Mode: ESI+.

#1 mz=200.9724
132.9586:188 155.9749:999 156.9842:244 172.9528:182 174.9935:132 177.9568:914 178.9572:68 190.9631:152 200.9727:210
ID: Likely inorganic or metal-containing ion. Confidence 0.80. RT 263 s.

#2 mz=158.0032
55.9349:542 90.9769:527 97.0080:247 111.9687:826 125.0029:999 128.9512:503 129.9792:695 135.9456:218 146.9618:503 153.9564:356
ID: Likely inorganic or metal-containing ion. Confidence 0.80. RT 257 s.

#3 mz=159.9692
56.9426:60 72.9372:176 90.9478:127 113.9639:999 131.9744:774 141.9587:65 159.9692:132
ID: Likely inorganic or metal-containing ion. Confidence 0.80. RT 259 s.

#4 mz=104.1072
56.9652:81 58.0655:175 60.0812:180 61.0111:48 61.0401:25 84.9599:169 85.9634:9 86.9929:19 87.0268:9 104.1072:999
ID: Likely Choline, C[N+](C)(C)CCO (C5H14NO, [M]+). Likely class: Organonitrogen compounds. Confidence 0.86. RT 250 s.
Possible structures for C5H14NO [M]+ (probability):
Choline, C[N+](C)(C)CCO, p=0.86
none of these, p=0.14
Peak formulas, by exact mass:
58.0655 = C3H8N+ dimethyliminium
60.0812 = C3H10N+ protonated trimethylamine
104.1072 = C5H14NO+ precursor

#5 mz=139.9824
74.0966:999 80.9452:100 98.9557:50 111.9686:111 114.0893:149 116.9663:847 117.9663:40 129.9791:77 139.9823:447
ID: Likely inorganic or metal-containing ion. Confidence 0.80. RT 250 s.

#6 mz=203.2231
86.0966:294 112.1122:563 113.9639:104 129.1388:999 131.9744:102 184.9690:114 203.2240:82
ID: Spermine, NCCCNCCCCNCCCN; C10H26N4, [M+H]+. No standard was run. Likely class: Organonitrogen compounds. A better scan would help confirm this. Confidence 0.91. RT 256 s.
Possible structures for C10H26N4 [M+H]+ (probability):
Spermine, NCCCNCCCCNCCCN, p=0.91
none of these, p=0.09
Peak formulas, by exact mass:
86.0966 = C5H12N+
129.1388 = C7H17N2+ (piece *CCCCNCCCN)
203.2240 = C10H27N4+ precursor

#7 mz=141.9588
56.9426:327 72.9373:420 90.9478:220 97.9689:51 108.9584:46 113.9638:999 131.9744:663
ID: Likely inorganic or metal-containing ion. Confidence 0.80. RT 259 s.

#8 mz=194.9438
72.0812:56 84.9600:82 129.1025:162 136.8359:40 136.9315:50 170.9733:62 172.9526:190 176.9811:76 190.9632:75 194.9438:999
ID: Likely inorganic or metal-containing ion. Confidence 0.80. RT 252 s.

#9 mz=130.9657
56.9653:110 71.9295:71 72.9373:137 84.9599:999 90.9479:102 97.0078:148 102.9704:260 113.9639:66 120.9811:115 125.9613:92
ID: Likely inorganic or metal-containing ion. Confidence 0.80. RT 267 s.

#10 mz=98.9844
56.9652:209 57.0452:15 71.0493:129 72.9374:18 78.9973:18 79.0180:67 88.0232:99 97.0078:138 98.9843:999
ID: No confident match or formula. RT 255 s.

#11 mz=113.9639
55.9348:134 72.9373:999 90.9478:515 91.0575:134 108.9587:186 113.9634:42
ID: Reads as iron adduct ion (FeC2H4NO+). Confidence 0.97. RT 260 s.

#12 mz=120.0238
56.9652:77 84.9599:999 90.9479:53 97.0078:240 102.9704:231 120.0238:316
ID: Likely inorganic or metal-containing ion. Confidence 0.80. RT 255 s.

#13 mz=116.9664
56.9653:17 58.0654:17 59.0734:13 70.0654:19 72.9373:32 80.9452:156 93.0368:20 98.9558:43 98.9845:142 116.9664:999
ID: Likely inorganic or metal-containing ion. Confidence 0.80. RT 260 s.

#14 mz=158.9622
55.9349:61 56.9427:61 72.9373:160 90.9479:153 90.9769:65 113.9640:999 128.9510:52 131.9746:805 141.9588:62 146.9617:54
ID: Likely inorganic or metal-containing ion. Confidence 0.80. RT 248 s.

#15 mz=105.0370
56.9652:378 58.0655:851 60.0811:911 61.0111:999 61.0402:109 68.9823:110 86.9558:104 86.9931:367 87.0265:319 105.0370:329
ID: Likely formula C4H8OS ([M+H]+, ion C4H9OS+). RT 257 s.

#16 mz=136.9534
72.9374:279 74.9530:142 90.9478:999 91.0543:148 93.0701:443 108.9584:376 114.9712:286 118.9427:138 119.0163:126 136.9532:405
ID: Likely inorganic or metal-containing ion. Confidence 0.80. RT 255 s.

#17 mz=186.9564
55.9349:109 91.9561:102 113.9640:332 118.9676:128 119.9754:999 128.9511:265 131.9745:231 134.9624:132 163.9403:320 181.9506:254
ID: Likely inorganic or metal-containing ion. A better scan would help confirm this. Confidence 0.78. RT 264 s.

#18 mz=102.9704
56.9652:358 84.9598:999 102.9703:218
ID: Likely inorganic or metal-containing ion. A better scan would help confirm this. Confidence 0.78. RT 249 s.

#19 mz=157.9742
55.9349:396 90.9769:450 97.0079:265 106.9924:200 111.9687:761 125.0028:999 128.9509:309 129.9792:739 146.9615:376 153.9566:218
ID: Likely inorganic or metal-containing ion. Confidence 0.80. RT 253 s.

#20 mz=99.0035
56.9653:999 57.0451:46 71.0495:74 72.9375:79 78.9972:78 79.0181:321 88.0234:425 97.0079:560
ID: No annotation. RT 261 s.

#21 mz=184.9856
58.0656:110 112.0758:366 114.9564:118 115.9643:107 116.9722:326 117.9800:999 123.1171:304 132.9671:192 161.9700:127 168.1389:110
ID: Likely inorganic or metal-containing ion. Confidence 0.65. RT 265 s.

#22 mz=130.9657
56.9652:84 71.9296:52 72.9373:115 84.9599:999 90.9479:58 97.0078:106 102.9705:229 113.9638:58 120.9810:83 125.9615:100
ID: Likely inorganic or metal-containing ion. Confidence 0.80. RT 256 s.

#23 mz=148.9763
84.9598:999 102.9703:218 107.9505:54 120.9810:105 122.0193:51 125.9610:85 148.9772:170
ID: Likely inorganic or metal-containing ion. Confidence 0.80. RT 262 s.

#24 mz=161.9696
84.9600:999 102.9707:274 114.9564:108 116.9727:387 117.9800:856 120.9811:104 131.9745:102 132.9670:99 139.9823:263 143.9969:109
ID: Likely inorganic or metal-containing ion. Confidence 0.80. RT 252 s.

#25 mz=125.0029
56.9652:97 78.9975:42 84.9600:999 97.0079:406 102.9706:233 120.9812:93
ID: Likely inorganic or metal-containing ion. Confidence 0.80. RT 254 s.

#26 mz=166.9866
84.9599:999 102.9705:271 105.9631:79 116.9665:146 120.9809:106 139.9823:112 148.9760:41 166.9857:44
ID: Likely inorganic or metal-containing ion. Confidence 0.80. RT 263 s.

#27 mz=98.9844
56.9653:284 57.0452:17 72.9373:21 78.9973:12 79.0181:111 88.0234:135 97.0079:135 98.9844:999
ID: Not annotated. RT 265 s.

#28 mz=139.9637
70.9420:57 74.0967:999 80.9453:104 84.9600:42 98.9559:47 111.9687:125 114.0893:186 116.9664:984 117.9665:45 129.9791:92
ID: Likely inorganic or metal-containing ion. Confidence 0.80. RT 266 s.

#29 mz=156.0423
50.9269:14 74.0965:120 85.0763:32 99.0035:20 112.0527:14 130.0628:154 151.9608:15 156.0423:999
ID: Unknown. RT 259 s.

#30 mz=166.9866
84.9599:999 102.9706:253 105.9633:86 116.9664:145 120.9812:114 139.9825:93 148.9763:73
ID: Likely inorganic or metal-containing ion. Confidence 0.80. RT 253 s.

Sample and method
Method: positive mode, data-dependent MS2, Q Exactive
Run type: pooled QC
Dataset: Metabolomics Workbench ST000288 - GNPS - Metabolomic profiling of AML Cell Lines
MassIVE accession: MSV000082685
